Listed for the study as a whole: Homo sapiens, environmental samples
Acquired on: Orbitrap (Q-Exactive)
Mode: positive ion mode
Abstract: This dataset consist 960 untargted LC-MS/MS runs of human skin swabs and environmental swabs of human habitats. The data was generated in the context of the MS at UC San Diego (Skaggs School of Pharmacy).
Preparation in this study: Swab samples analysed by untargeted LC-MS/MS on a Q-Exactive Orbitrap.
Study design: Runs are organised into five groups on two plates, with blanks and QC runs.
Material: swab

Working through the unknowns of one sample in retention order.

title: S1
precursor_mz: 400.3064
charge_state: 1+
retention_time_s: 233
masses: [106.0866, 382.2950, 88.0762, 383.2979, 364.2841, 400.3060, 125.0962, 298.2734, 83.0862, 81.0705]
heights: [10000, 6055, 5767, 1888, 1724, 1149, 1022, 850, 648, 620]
ion: ["C4H12NO2+", "C22H40NO4+ (loss of H2O)", "C4H10NO+", null, "C22H38NO3+ (loss of 2 H2O)", "C22H42NO5+ precursor", "C8H13O+", "C18H36NO2+ (loss of C4H6O3)", "C6H11+", "C6H9+"]
Call: Likely formula C22H41NO5 ([M+H]+, ion C22H42NO5+). Confidence 0.77.

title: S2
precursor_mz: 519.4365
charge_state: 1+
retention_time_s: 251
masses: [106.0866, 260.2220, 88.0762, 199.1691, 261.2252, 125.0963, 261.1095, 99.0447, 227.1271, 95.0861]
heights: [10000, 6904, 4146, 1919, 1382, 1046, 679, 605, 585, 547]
ion: ["C4H12NO2+", "C14H30NO3+", "C4H10NO+", "C12H23O2+", null, "C8H13O+", null, "C5H7O2+", "C12H19O4+", "C7H11+"]
Call: [2M+H]+ of C14H29NO3; best candidate, uncertain: N,N-bis(2-hydroxyethyl)decanamide, CCCCCCCCCC(=O)N(CCO)CCO. Class: Fatty Acyls. Another ion of the same compound would help confirm this. Confidence 0.67.

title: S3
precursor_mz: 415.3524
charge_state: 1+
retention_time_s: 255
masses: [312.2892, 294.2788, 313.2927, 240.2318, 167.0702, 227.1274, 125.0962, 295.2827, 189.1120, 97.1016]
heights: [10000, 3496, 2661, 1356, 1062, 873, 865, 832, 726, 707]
ion: ["C19H38NO2+ (loss of C4H9NO2)", "C19H36NO+ (loss of C4H11NO3)", null, "C15H30NO+ (loss of C8H17NO3)", "C9H11O3+", "C12H19O4+ (loss of C11H28N2)", "C8H13O+", null, "C9H17O4+", "C7H13+"]
Call: Likely formula C23H46N2O4 ([M+H]+, ion C23H47N2O4+). Confidence 0.81.
